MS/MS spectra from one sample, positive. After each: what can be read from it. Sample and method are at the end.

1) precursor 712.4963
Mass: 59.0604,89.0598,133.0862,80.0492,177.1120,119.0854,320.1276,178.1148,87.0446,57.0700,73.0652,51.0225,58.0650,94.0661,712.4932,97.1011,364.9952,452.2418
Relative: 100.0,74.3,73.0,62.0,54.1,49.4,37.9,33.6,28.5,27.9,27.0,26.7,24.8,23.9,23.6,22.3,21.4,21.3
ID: Low-mass fragments fit 133.0862 C6H13O3+, 119.0854 C9H11+, 97.1011 C7H13+, 89.0598 C4H9O2+, 87.0446 C4H7O2+, 80.0492 C5H6N+, 73.0652 C4H9O+, 59.0604 C2H7N2+, 58.0650 C3H8N+, 57.0700 C4H9+, 51.0225 C4H3+. Commonly read as 133.0862 (polyethylene glycol unit), 89.0598 (polyethylene glycol unit), though other structures fit. Formula: undetermined. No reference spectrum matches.

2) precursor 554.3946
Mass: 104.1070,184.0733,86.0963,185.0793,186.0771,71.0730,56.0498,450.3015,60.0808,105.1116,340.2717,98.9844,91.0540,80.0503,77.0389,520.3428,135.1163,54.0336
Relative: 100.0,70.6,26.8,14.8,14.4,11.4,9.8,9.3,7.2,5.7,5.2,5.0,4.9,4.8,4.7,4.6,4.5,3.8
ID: Low-mass fragments fit 104.1070 C5H14NO+, 86.0963 C5H12N+, 60.0808 C3H10N+, 56.0498 C3H6N+. Commonly read as 104.1070 (choline), though other structures fit. Formula: undetermined. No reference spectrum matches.

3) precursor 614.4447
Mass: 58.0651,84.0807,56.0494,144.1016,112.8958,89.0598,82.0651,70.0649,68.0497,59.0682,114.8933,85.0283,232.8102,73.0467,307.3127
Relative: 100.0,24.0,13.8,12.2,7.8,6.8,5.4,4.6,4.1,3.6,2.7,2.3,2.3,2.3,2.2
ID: Low-mass fragments fit 144.1016 C7H14NO2+, 89.0598 C4H9O2+, 84.0807 C5H10N+, 82.0651 C5H8N+, 58.0651 C3H8N+, 56.0494 C3H6N+. Commonly read as 84.0807 (lysine or pipecolate immonium), though other structures fit. Candidate ion formulas, none certain: C37H60NO6+ (68% of fragment height). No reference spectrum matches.

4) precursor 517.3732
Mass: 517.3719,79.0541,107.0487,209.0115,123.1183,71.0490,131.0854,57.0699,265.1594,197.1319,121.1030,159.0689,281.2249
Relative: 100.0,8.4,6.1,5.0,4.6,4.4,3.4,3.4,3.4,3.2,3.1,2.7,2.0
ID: Low-mass fragments fit 131.0854 C10H11+, 79.0541 C6H7+, 71.0490 C4H7O+, 57.0699 C4H9+. Formula: undetermined. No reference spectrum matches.

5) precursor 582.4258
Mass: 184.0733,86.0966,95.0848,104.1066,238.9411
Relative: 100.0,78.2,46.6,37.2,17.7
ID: Low-mass fragments fit 104.1066 C5H14NO+, 95.0848 C7H11+, 86.0966 C5H12N+. Commonly read as 104.1066 (choline), though other structures fit. Formula: undetermined. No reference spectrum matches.

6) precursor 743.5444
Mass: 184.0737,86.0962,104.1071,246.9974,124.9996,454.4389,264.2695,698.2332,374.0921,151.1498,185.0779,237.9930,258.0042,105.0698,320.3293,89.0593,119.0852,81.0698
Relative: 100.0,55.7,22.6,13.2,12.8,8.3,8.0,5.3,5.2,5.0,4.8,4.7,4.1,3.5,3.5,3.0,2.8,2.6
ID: Low-mass fragments fit 104.1071 C5H14NO+, 86.0962 C5H12N+. Commonly read as 104.1071 (choline), though other structures fit. Formula: undetermined. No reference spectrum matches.

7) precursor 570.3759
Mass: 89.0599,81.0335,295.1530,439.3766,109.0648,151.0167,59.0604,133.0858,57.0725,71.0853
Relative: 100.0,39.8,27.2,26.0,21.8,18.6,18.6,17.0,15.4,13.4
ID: Low-mass fragments fit 133.0858 C6H13O3+, 109.0648 C7H9O+, 89.0599 C4H9O2+, 81.0335 C5H5O+, 71.0853 C5H11+, 59.0604 C2H7N2+. Commonly read as 133.0858 (polyethylene glycol unit), 89.0599 (polyethylene glycol unit), though other structures fit. Candidate ion formulas, none certain: C29H52N3O8+ (84% of fragment height). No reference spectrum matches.

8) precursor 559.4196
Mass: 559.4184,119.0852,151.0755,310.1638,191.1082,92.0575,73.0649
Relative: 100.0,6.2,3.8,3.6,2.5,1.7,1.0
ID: Low-mass fragments fit 119.0852 C9H11+, 73.0649 C4H9O+. Formula: undetermined. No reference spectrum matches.

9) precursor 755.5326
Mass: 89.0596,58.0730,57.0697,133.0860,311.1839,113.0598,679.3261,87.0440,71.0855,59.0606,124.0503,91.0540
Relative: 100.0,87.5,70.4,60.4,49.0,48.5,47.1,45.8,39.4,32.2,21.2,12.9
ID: Low-mass fragments fit 133.0860 C6H13O3+, 124.0503 C5H6N3O+, 113.0598 C6H9O2+, 91.0540 C7H7+, 89.0596 C4H9O2+, 87.0440 C4H7O2+, 71.0855 C5H11+, 59.0606 C2H7N2+, 57.0697 C4H9+. Commonly read as 133.0860 (polyethylene glycol unit), 89.0596 (polyethylene glycol unit), though other structures fit. Formula: undetermined. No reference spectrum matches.

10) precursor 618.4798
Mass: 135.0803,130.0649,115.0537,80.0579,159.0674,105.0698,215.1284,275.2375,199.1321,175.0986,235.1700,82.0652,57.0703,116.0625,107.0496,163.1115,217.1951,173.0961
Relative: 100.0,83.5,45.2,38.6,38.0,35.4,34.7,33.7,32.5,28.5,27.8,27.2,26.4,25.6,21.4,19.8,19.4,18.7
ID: Low-mass fragments fit 163.1115 C11H15O+, 135.0803 C9H11O+, 130.0649 C9H8N+, 115.0537 C9H7+, 107.0496 C7H7O+, 105.0698 C8H9+, 82.0652 C5H8N+, 57.0703 C4H9+. Commonly read as 130.0649 (indole methylene), though other structures fit. Candidate ion formulas, none certain: C34H68NO6S+ (95% of fragment height). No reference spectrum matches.

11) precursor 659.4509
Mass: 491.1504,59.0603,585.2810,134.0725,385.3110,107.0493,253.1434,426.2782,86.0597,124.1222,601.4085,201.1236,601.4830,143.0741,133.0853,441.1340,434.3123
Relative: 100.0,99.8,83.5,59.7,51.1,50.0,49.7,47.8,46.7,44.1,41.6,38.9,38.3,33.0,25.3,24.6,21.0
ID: Low-mass fragments fit 107.0493 C7H7O+, 86.0597 C4H8NO+, 59.0603 C2H7N2+. Formula: undetermined. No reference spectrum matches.

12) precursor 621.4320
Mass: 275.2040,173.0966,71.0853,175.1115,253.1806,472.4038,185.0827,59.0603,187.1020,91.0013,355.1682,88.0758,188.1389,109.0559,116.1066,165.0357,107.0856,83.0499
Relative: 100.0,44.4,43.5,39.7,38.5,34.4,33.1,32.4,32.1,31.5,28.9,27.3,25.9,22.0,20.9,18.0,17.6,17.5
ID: Low-mass fragments fit 107.0856 C8H11+, 88.0758 C4H10NO+, 71.0853 C5H11+, 59.0603 C2H7N2+. Formula: undetermined. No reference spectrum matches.

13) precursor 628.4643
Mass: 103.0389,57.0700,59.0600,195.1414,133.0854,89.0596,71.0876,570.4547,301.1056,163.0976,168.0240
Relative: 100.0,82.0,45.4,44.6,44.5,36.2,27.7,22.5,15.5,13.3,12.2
label: C4H7O3+,C4H9+,-,-,C6H13O3+,C4H9O2+,-,-,-,-,-
ID: Ion formula probably C31H66NO11+. (p = 0.63).
Candidates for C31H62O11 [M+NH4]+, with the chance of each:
- CCCCCCCCCCCCCOCCOCCOCCOCCOCCOCCOCCOCCOCC(=O)O, p=0.12
- CCCCCCCCCCCCOCCOCCOCCOCCOCCOCCOCCOCCOCCC(=O)O, p=0.04
- CCCCCCCOCCOCCOCCOCCOCCOCCOCCOCCOCCOC(=O)CCCCC, p=0.03
- other, p=0.81

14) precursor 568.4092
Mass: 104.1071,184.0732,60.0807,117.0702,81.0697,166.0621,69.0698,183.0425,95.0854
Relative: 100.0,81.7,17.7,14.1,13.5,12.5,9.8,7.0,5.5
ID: Low-mass fragments fit 117.0702 C9H9+, 104.1071 C5H14NO+, 95.0854 C7H11+, 81.0697 C6H9+, 69.0698 C5H9+, 60.0807 C3H10N+. Commonly read as 104.1071 (choline), though other structures fit. Formula: undetermined. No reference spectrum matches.

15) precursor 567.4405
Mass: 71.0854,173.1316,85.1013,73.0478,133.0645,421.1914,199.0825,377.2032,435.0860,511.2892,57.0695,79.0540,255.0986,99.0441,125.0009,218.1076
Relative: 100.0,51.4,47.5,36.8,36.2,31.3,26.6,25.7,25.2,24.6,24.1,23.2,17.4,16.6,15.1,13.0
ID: Low-mass fragments fit 173.1316 C13H17+, 99.0441 C5H7O2+, 85.1013 C6H13+, 79.0540 C6H7+, 71.0854 C5H11+, 57.0695 C4H9+. Formula: undetermined. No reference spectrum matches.

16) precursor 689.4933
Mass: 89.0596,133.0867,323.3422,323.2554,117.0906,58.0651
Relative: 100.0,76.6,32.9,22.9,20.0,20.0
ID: Low-mass fragments fit 89.0596 C4H9O2+, 58.0651 C3H8N+. Commonly read as 89.0596 (polyethylene glycol unit), though other structures fit. Formula: undetermined. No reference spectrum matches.

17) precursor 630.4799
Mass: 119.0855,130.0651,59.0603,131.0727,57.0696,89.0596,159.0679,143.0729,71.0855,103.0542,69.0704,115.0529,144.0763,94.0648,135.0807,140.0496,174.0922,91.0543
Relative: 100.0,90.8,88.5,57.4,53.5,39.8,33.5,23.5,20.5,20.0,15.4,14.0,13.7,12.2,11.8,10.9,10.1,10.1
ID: Low-mass fragments fit 144.0763 C5H10N3O2+, 135.0807 C9H11O+, 130.0651 C9H8N+, 119.0855 C9H11+, 103.0542 C8H7+, 94.0648 C6H8N+, 91.0543 C7H7+, 89.0596 C4H9O2+, 71.0855 C5H11+, 69.0704 C5H9+, 59.0603 C2H7N2+, 57.0696 C4H9+. Commonly read as 130.0651 (indole methylene), 89.0596 (polyethylene glycol unit), though other structures fit. Formula: undetermined. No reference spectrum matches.

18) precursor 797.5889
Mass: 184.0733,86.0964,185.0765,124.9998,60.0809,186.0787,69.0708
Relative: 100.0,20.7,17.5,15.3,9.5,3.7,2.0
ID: Low-mass fragments fit 86.0964 C5H12N+, 60.0809 C3H10N+. Formula: undetermined. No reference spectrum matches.

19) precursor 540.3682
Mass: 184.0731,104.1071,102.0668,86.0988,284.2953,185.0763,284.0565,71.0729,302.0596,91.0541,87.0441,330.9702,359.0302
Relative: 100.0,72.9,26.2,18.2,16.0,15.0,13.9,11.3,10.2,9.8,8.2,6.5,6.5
label: C5H15NO4P+,C5H14NO+,-,-,C18H38NO+,-,-,-,-,C7H7+,C4H7O2+,-,-
ID: Tentatively the lipid LPC 18:0;O (C26H54NO8P, [M+H]+). (p = 0.79).

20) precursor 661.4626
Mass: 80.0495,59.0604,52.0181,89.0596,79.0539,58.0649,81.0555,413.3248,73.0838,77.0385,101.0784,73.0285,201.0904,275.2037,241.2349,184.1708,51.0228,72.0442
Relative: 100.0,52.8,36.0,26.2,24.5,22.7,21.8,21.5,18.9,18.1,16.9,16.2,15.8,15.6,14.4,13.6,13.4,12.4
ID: Low-mass fragments fit 89.0596 C4H9O2+, 80.0495 C5H6N+, 79.0539 C6H7+, 77.0385 C6H5+, 73.0285 C3H5O2+, 72.0442 C3H6NO+, 59.0604 C2H7N2+, 58.0649 C3H8N+, 52.0181 C3H2N+, 51.0228 C4H3+. Commonly read as 89.0596 (polyethylene glycol unit), though other structures fit. Formula: undetermined. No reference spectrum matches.

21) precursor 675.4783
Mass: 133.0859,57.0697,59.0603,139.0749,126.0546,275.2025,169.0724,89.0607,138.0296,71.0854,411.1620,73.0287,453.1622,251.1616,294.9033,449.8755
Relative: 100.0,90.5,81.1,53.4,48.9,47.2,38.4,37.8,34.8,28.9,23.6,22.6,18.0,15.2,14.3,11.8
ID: Low-mass fragments fit 138.0296 C5H4N3O2+, 133.0859 C6H13O3+, 73.0287 C3H5O2+, 71.0854 C5H11+, 59.0603 C2H7N2+, 57.0697 C4H9+. Commonly read as 133.0859 (polyethylene glycol unit), though other structures fit. Formula: undetermined. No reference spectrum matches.

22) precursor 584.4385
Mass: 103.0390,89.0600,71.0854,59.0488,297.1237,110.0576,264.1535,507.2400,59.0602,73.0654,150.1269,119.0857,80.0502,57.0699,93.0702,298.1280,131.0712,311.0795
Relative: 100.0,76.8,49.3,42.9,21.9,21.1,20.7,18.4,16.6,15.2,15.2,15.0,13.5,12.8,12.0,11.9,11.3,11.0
label: C4H7O3+,C4H9O2+,C5H11+,C3H7O+,-,-,-,-,-,C4H9O+,C10H16N+,C9H11+,-,C4H9+,C7H9+,-,C6H11O3+,-
ID: C29H62NO10+; most likely C29H58O10 as [M+NH4]+. No structure assigned. Likely class: Carboxylic acids and derivatives. (p = 0.75).
Candidates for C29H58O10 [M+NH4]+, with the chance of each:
- CCCCCCCCCCCCCOCCOCCOCCOCCOCCOCCOCCOCC(=O)O, p=0.43
- CCCCCCCCCCCC1OCC(COCCOCCOCCOCCOCCOCCOCCO)O1, p=0.03
- other, p=0.54

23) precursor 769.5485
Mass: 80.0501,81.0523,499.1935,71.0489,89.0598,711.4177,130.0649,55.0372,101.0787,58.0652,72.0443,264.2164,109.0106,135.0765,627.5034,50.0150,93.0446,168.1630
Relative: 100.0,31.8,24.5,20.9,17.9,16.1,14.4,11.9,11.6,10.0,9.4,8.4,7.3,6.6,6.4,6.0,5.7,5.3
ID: Low-mass fragments fit 130.0649 C9H8N+, 93.0446 C5H5N2+, 89.0598 C4H9O2+, 80.0501 C5H6N+, 72.0443 C3H6NO+, 58.0652 C3H8N+. Commonly read as 89.0598 (polyethylene glycol unit), though other structures fit. Formula: undetermined. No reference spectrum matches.

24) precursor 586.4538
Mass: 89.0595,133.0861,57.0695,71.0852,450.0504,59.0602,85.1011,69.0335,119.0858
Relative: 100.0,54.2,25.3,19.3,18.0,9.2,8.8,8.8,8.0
label: C4H9O2+,C6H13O3+,C4H9+,C5H11+,-,-,C6H13+,C4H5O+,C9H11+
ID: [M+NH4]+ of C29H60O10; a weak lead is CCCCCCCCCCCOCCOCCOCCOCCOCCOCCOCCOCCOCCO or something close to it. Likely class: Organooxygen compounds. (p = 0.51).
Candidates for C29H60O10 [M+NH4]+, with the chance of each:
- CCCCCCCCCCCOCCOCCOCCOCCOCCOCCOCCOCCOCCO, p=0.51
- other, p=0.49

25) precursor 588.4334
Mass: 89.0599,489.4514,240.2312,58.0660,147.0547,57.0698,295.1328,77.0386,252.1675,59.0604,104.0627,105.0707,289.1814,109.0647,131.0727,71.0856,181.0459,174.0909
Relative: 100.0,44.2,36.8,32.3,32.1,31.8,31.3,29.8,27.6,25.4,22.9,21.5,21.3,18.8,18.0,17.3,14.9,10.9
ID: Low-mass fragments fit 109.0647 C7H9O+, 89.0599 C4H9O2+, 77.0386 C6H5+, 71.0856 C5H11+, 59.0604 C2H7N2+, 57.0698 C4H9+. Commonly read as 89.0599 (polyethylene glycol unit), though other structures fit. Formula: undetermined. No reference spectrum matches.
